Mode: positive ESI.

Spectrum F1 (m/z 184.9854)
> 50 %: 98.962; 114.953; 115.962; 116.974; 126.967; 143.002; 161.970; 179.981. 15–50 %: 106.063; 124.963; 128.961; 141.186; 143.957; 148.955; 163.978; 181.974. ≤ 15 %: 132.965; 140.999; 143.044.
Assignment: Likely inorganic or metal-containing ion. A better scan would help confirm this. Estimated probability 0.78. Eluted at 9.0 min.

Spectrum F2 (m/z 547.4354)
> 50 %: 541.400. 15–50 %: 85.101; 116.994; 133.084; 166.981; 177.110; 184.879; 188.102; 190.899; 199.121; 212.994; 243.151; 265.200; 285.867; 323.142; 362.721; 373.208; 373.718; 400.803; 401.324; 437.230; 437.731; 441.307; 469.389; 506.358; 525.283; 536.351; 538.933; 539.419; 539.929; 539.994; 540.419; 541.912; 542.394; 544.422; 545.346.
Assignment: Mass differences fit C6H6 to 469.389. Fragments with one fitting formula: 85.101 C6H13+. Formula: undetermined. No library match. Eluted at 9.1 min.

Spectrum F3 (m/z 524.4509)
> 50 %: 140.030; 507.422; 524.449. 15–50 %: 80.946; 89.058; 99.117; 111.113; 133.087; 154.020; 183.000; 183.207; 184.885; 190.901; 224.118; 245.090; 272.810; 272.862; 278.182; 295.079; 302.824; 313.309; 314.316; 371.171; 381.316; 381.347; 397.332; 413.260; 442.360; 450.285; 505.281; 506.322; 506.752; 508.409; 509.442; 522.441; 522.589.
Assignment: Composition C28H62NO7+; not identified further. A better scan would help confirm this. Some main peaks are unassigned, so the spectrum may be mixed. Eluted at 8.3 min.

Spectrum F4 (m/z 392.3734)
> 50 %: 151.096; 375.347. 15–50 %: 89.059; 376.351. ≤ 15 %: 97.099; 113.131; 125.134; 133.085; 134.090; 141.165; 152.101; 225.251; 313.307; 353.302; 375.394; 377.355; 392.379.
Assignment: Likely formula C22H46O4 ([M+NH4]+, ion C22H50NO4+). Estimated probability 0.89. Eluted at 8.4 min.
Structure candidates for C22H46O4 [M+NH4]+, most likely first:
- 46% 2-[2-(2-hexadecoxyethoxy)ethoxy]ethanol, CCCCCCCCCCCCCCCCOCCOCCOCCO
- 54% something else
Annotated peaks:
- 375.347 = C22H47O4+
- 151.096 = C6H15O4+

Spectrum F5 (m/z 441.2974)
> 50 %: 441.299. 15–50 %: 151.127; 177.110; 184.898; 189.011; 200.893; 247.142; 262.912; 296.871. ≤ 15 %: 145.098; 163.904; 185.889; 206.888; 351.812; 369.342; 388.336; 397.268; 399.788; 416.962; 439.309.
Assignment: Composition C26H42NaO4+; not identified further. This ion alone may not settle the call. Some main peaks are unassigned, so the spectrum may be mixed. Eluted at 9.1 min.

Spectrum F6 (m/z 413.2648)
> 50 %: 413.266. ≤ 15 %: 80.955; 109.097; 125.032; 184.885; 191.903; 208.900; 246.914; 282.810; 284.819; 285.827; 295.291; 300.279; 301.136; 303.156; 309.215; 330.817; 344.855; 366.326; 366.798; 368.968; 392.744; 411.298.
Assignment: Composition C24H38NaO4+; not identified further. A better scan would help confirm this. Eluted at 8.7 min.

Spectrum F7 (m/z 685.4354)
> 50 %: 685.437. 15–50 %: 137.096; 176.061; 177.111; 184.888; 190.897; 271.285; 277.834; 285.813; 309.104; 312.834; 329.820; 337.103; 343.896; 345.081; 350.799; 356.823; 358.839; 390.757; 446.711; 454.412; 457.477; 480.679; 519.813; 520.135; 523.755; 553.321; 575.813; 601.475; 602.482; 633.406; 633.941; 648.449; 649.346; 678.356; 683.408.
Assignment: Ion formula probably C42H63NaO4P+. This ion alone may not settle the call. Some main peaks are unassigned, so the spectrum may be mixed. Eluted at 9.1 min.

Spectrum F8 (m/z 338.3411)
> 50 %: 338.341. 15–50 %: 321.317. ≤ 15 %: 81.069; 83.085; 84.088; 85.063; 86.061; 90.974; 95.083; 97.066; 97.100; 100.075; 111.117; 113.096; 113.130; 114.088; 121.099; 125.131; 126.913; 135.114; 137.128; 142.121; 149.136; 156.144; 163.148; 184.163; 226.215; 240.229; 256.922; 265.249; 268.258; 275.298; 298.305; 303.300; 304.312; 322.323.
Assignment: Likely the lipid FA 22:1 amide (C22H43NO, [M+H]+). Eluted at 8.7 min.

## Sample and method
Species named by the depositors: Homo sapiens
Mass spectrometer: maXis
This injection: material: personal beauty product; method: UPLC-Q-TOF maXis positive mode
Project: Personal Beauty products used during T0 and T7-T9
